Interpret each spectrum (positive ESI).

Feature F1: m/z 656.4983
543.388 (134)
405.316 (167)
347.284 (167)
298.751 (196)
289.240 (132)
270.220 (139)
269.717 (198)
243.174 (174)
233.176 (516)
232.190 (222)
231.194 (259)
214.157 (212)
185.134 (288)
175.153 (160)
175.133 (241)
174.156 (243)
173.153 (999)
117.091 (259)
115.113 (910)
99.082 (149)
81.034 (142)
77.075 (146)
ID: Low-mass fragments fit 115.113 C7H15O+, 99.082 C6H11O+, 81.034 C5H5O+. RT 9.5 min.

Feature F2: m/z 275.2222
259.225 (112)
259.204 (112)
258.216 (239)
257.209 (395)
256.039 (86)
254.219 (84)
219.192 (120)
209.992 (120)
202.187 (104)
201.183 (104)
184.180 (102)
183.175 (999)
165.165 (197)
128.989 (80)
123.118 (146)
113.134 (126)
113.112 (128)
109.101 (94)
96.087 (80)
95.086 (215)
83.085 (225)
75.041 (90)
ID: Likely the lipid MG 12:0 (C15H30O4, [M+H]+). RT 6.0 min.

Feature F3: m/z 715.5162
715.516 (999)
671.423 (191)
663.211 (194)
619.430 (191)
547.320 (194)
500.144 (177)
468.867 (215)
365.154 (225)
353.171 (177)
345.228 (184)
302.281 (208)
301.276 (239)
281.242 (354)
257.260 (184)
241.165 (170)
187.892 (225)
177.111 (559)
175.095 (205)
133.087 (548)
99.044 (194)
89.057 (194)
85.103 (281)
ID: Best ion formula, uncertain: C36H75O13+. This scan alone may not settle the call. Some main peaks are unassigned, so the spectrum may be mixed. RT 6.8 min.

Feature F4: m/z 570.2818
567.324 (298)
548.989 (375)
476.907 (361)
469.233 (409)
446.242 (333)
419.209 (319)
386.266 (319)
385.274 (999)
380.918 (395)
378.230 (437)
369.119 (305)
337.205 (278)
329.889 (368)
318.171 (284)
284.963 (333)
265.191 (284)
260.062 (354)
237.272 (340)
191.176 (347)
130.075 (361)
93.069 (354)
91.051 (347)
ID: Candidate ion formulas, none certain: C26H46NNaO9P+, score 0.14. RT 5.8 min.

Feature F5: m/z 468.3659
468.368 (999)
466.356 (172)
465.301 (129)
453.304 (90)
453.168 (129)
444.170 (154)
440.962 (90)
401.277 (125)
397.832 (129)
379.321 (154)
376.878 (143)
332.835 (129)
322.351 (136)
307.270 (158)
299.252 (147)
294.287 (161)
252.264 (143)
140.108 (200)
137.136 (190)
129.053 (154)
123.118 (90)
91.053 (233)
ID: Low-mass fragments fit 140.108 C8H14NO+, 123.118 C9H15+. RT 5.8 min.

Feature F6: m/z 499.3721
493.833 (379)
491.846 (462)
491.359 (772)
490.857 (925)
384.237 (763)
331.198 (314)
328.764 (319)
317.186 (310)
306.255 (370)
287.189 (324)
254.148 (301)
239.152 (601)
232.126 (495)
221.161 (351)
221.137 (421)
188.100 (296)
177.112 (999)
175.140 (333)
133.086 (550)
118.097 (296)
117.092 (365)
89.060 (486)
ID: Low-mass fragments fit 118.097 C4H12N3O+, 117.092 C6H13O2+, 89.060 C4H9O2+. RT 7.4 min.

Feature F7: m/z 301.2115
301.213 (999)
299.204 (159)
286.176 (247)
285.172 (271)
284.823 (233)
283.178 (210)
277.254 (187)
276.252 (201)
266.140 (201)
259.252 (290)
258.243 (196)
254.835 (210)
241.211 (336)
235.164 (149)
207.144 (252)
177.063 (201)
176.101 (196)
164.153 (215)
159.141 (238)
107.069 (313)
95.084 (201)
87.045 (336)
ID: Low-mass fragments fit 107.069 C4H11O3+, 87.045 C4H7O2+. RT 7.9 min.

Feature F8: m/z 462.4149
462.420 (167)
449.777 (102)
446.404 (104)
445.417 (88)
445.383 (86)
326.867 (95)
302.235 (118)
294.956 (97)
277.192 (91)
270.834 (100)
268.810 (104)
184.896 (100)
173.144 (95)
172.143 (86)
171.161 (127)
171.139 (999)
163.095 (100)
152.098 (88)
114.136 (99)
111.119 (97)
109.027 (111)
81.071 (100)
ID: Low-mass fragments fit 81.071 C6H9+. Candidate ion formulas, none certain: C26H56NO5+, score 0.20. RT 9.2 min.

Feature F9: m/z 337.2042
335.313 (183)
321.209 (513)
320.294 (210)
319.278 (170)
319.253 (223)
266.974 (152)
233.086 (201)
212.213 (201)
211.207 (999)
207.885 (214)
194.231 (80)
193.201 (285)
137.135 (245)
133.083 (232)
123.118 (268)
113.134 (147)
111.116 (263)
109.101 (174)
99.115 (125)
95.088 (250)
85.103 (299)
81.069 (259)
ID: Low-mass fragments fit 123.118 C9H15+, 113.134 C8H17+, 111.116 C8H15+. RT 6.2 min.

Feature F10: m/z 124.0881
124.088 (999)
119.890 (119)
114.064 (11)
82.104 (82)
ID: Best ion formula, uncertain: C6H10N3+. This scan alone may not settle the call. RT 9.8 min.

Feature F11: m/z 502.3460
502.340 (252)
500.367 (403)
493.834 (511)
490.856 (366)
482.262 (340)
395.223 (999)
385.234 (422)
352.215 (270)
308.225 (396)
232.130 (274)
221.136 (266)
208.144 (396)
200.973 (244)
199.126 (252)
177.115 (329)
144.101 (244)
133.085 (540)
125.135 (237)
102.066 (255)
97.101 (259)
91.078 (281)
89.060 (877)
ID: Low-mass fragments fit 97.101 C7H13+, 89.060 C4H9O2+. RT 7.3 min.

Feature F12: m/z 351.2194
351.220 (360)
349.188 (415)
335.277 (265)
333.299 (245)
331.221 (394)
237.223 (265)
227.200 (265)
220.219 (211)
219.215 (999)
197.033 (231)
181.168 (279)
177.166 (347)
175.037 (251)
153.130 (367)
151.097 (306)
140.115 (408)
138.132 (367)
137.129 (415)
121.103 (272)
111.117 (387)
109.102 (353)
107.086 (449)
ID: Best ion formula, uncertain: C20H31O5+. This scan alone may not settle the call. Some main peaks are unassigned, so the spectrum may be mixed. RT 6.5 min.

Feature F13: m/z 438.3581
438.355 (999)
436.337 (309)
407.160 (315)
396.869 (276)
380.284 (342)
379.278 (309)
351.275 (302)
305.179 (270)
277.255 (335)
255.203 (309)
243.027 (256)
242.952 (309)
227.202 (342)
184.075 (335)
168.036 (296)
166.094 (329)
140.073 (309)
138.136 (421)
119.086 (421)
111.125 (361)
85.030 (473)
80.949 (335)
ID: Low-mass fragments fit 119.086 C9H11+, 85.030 C4H5O2+. RT 6.6 min.

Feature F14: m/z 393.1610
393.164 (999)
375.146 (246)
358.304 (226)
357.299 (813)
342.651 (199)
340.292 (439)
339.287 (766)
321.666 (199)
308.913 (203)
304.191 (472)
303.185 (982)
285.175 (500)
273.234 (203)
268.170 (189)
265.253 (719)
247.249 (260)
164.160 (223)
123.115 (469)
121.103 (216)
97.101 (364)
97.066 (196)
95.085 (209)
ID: Low-mass fragments fit 97.101 C7H13+, 97.066 C6H9O+. RT 6.2 min.

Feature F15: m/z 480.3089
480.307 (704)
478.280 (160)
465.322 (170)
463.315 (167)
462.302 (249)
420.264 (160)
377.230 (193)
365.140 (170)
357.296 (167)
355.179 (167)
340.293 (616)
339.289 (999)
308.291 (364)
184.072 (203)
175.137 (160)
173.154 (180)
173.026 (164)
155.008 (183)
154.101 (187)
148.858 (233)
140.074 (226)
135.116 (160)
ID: Mass differences fit C2H8NO4P to 339.289. Best ion formula, uncertain: C23H47NO7P+. RT 6.2 min.

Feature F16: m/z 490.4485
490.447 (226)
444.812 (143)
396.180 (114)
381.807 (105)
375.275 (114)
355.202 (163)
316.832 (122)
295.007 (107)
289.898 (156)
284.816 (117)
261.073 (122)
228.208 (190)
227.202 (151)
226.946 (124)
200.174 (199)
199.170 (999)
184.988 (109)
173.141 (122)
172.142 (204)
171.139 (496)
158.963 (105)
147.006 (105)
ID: Candidate ion formulas, none certain: C28H60NO5+, score 0.10. RT 9.7 min.

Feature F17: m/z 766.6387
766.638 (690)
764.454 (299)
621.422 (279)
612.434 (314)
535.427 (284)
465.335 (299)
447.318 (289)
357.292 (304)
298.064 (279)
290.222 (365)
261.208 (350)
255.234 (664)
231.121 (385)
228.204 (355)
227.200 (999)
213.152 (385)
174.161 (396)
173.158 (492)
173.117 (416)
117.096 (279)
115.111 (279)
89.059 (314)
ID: Low-mass fragments fit 174.161 C8H20N3O+, 89.059 C4H9O2+. RT 9.1 min.

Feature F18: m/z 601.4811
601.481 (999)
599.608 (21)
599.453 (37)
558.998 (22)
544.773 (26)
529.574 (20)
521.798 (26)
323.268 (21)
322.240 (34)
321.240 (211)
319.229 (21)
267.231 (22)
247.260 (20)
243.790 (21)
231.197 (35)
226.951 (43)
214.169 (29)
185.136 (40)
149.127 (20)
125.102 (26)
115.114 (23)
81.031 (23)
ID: Ion C36H66NaO5+, likely [M+Na]+ of C36H66O5; structure open. This ion alone may not settle the call. RT 9.3 min.

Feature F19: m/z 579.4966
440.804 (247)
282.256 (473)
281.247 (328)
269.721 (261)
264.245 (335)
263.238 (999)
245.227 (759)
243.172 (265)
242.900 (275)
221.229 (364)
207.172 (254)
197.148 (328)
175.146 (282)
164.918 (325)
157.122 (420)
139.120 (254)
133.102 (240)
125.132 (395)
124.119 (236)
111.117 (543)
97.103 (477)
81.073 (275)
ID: Ion C36H67O5+, likely [M+H]+ of C36H66O5; structure open. This scan alone may not settle the call. RT 9.2 min.
Possible structures for C36H66O5 [M+H]+ (probability): 0.18 CCCCCCC(O)CC=CCCCCCCCC(=O)OC(CC=CCCCCCCCC(=O)O)CCCCCC; 0.04 CCCCCC=CCC(CCCCCCCCC(=O)O)OC(CC=CCCCCC)CCCCCCCCC(=O)O; 0.04 10-[(Z)-10-hydroxyoctadec-12-enoyl]oxyoctadec-12-enoic acid, CCCCCC=CCC(O)CCCCCCCCC(=O)OC(CC=CCCCCC)CCCCCCCCC(=O)O; 0.03 CCCCCCC(CC=CCCCCCCCC(=O)O)OC(CC=CCCCCCCCC(=O)O)CCCCCC; 0.71 none of these

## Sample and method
Organism: Homo sapiens
Instrument: maXis
Sample: time: week 9; method: C18 positive ESI, maXis Q-TOF; treatment: personal products resumed; clinical group: healthy; material: skin swab, Armpit
Dataset: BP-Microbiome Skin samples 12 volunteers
